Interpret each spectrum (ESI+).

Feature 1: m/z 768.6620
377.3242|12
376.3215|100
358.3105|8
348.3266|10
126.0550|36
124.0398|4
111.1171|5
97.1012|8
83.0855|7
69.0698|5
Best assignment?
Ion formula probably C48H86N3O4+. Confidence 0.57. Elutes at 22.3 min.
Assigned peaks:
- 376.3215: C24H42NO2+
- 358.3105: C24H40NO+
- 348.3266: C23H42NO+
- 126.0550: C6H8NO2+
- 111.1171: C8H15+
- 97.1012: C7H13+
- 83.0855: C6H11+
- 69.0698: C5H9+

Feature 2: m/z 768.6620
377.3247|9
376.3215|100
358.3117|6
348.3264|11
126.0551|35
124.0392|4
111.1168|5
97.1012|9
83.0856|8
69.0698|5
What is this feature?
Ion formula probably C48H86N3O4+. Confidence 0.57. Elutes at 22.4 min.
Assigned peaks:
- 376.3215: C24H42NO2+
- 348.3264: C23H42NO+
- 126.0551: C6H8NO2+
- 124.0392: C6H6NO2+
- 111.1168: C8H15+
- 97.1012: C7H13+
- 83.0856: C6H11+
- 69.0698: C5H9+

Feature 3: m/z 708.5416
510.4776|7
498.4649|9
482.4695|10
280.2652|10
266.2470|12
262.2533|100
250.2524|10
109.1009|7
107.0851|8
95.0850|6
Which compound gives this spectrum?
Tentatively the lipid HexCer 35:4;O2 (C41H73NO8, [M+H]+). Confidence 0.67. Elutes at 22.4 min.
Assigned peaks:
- 266.2470: C17H32NO+
- 262.2533: C18H32N+
- 250.2524: C17H32N+
- 109.1009: C8H13+
- 107.0851: C8H11+
- 95.0850: C7H11+

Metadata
Source given for the study: environmental samples
Acquired on: Q Exactive
Preparation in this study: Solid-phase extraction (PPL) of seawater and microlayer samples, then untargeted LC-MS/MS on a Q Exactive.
Sample: setting: seaspray mesocosm; material: total organic matter; extract: solid-phase extraction (PPL)
Project: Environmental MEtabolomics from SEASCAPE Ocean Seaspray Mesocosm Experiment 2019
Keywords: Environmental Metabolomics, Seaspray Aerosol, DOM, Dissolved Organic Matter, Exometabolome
